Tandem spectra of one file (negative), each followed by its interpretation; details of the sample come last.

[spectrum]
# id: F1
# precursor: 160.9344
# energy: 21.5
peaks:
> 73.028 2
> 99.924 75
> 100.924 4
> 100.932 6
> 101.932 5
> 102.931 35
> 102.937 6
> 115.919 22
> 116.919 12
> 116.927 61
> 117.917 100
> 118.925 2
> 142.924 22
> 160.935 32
Likely inorganic or metal-containing ion. Estimated probability 0.80. The spectrum may be mixed. tR 4.5 min.

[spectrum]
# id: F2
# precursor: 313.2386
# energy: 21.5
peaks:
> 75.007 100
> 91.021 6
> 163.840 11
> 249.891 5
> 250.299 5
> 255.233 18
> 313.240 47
Likely formula C18H34O4 ([M-H]-, ion C18H33O4-). Much of the strong signal is not assigned to this ion. tR 4.6 min.

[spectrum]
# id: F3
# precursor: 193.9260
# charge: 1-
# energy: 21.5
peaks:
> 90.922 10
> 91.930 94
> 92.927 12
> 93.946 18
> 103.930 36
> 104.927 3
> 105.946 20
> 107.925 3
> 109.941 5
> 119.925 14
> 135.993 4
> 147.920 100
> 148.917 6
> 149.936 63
Likely inorganic or metal-containing ion. Estimated probability 0.80. tR 4.6 min.

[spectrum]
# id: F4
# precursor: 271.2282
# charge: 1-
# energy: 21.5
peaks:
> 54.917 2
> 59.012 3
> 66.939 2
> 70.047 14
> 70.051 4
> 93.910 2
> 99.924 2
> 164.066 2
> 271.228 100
Ion formula C16H31O3-; adduct and structure open. This scan alone may not settle the call. tR 4.6 min.

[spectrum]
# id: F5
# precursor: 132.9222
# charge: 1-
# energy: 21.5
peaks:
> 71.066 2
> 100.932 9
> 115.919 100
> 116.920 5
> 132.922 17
Likely inorganic or metal-containing ion. This scan alone may not settle the call. Estimated probability 0.78. tR 4.5 min.

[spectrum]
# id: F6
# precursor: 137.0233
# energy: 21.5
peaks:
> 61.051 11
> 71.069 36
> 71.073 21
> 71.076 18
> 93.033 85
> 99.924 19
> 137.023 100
Likely inorganic or metal-containing ion. This scan alone may not settle the call. Estimated probability 0.78. The spectrum may be mixed. tR 4.5 min.

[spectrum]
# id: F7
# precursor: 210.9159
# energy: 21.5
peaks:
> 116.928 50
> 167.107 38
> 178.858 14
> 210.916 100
Likely inorganic or metal-containing ion. Estimated probability 0.80. tR 4.5 min.

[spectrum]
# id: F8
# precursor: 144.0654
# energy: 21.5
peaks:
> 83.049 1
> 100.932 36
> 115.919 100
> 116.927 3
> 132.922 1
Likely inorganic or metal-containing ion. Estimated probability 0.80. tR 4.5 min.

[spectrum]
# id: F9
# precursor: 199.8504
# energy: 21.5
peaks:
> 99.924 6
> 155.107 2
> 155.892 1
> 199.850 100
Likely inorganic or metal-containing ion. This scan alone may not settle the call. Estimated probability 0.78. tR 4.5 min.

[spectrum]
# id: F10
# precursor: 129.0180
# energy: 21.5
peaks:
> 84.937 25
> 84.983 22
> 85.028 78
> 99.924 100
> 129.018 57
Likely inorganic or metal-containing ion. Estimated probability 0.80. The spectrum may be mixed. tR 4.5 min.

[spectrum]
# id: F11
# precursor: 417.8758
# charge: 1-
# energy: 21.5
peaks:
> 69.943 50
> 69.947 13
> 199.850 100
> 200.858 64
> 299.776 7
Likely inorganic or metal-containing ion. Estimated probability 0.65. tR 4.6 min.

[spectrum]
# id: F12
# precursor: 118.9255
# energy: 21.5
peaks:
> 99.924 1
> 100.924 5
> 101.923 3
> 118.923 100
Likely inorganic or metal-containing ion. Estimated probability 0.80. tR 4.5 min.

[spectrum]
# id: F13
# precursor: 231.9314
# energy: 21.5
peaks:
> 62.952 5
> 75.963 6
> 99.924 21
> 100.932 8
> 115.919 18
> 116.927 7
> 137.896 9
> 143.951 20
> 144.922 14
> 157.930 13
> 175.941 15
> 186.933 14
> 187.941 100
Likely inorganic or metal-containing ion. Estimated probability 0.80. tR 4.6 min.

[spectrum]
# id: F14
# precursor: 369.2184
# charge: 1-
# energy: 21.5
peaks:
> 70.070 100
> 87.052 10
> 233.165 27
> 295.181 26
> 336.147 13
Best ion formula, uncertain: C22H29N2O3-. This scan alone may not settle the call. Much of the strong signal is not assigned to this ion. tR 4.5 min.

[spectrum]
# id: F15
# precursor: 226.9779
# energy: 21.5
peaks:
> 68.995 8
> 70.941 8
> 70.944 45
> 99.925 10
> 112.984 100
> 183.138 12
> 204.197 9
Likely inorganic or metal-containing ion. This scan alone may not settle the call. Estimated probability 0.78. tR 4.5 min.

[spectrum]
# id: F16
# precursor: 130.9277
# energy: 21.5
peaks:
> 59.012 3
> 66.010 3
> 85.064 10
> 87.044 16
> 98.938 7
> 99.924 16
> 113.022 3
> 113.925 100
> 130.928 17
Likely inorganic or metal-containing ion. Estimated probability 0.80. tR 4.5 min.

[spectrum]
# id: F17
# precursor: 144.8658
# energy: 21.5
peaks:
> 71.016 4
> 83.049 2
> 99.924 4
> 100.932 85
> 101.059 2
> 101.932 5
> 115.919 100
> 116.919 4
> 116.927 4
Likely inorganic or metal-containing ion. Estimated probability 0.80. The spectrum may be mixed. tR 4.5 min.

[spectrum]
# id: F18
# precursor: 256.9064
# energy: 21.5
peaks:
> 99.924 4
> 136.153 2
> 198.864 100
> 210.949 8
Likely inorganic or metal-containing ion. This scan alone may not settle the call. Estimated probability 0.78. tR 4.5 min.

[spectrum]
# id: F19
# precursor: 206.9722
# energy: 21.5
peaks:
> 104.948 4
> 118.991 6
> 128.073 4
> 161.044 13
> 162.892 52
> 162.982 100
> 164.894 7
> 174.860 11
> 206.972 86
Likely inorganic or metal-containing ion. Estimated probability 0.80. The spectrum may be mixed. tR 4.5 min.

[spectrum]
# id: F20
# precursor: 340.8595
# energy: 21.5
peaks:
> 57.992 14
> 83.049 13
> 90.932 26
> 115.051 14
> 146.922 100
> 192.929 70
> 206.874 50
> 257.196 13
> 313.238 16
Likely inorganic or metal-containing ion. Estimated probability 0.80. tR 4.6 min.

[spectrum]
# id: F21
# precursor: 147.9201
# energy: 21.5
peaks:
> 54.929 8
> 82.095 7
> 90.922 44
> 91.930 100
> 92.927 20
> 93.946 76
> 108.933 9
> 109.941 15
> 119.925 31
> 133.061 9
Likely inorganic or metal-containing ion. Estimated probability 0.80. tR 4.5 min.

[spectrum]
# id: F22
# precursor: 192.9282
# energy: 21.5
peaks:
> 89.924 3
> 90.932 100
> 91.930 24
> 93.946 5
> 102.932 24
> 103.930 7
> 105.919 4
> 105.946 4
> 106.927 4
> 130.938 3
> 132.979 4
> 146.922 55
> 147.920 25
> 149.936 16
Likely inorganic or metal-containing ion. Estimated probability 0.80. tR 4.6 min.

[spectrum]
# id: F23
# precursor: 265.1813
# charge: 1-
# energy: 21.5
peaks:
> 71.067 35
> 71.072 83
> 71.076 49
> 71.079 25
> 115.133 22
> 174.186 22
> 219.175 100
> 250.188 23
Best ion formula, uncertain: C16H25O3-. tR 4.6 min.

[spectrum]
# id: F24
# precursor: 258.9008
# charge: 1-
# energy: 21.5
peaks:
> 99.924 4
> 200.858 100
Likely inorganic or metal-containing ion. This scan alone may not settle the call. Estimated probability 0.78. tR 4.5 min.

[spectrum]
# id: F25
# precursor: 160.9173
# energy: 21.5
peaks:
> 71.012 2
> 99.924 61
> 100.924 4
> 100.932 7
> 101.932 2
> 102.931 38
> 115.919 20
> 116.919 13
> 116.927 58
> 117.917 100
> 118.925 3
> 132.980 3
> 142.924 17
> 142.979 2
Likely inorganic or metal-containing ion. Estimated probability 0.80. The spectrum may be mixed. tR 4.6 min.

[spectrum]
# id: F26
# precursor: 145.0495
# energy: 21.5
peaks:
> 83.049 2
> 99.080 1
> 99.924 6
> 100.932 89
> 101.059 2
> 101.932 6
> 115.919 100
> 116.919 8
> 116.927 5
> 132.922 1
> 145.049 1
Likely inorganic or metal-containing ion. Estimated probability 0.80. The spectrum may be mixed. tR 4.5 min.

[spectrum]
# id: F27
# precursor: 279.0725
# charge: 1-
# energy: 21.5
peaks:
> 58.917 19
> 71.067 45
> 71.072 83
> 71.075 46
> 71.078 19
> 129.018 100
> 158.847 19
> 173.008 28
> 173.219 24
Ion formula C10H15O9-; adduct and structure open. This scan alone may not settle the call. tR 4.5 min.

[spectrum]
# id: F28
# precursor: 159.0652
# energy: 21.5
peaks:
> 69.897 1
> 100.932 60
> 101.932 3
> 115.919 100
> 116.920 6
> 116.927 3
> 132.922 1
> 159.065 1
Likely inorganic or metal-containing ion. Estimated probability 0.80. The spectrum may be mixed. tR 4.5 min.

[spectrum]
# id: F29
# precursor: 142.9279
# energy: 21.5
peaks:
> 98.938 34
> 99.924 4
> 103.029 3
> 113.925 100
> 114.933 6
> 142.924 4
Likely inorganic or metal-containing ion. Estimated probability 0.80. tR 4.5 min.

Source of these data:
Source: Solanum lycopersicum
Acquired on: Thermo Q Exactive Plus Orbitrap
Run details: method: C30 reversed phase, negative mode; extract: isopropanol/chloroform/methanol lipid extraction; material: roots; treatment: control (no waterlogging); strain: Moneymaker; chromatography: Reversed phase; Thermo Accucore C30 (150 x 2.1mm,2.6um)
Project: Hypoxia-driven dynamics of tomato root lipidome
